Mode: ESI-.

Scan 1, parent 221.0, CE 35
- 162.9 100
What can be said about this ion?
Ion formula C8H5Cl2O3-; adduct and structure open. What was isolated is the M+2 isotope of that ion. Eluted at 33.9 min.

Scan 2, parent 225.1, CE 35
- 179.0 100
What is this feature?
Best ion formula, uncertain: C7H13O8-. A better scan would help confirm this. Eluted at 34.0 min.

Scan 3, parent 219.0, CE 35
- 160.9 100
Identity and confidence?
Best ion formula, uncertain: C8H5Cl2O3-. A better scan would help confirm this. Eluted at 34.0 min.

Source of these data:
Listed for the study as a whole: Jatropha curcas, blank sample
Acquired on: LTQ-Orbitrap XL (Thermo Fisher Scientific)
Run details: tissue: fruit; isolate: KDRI2022_SE15_JC0004; dev stage: stage 4
Dataset: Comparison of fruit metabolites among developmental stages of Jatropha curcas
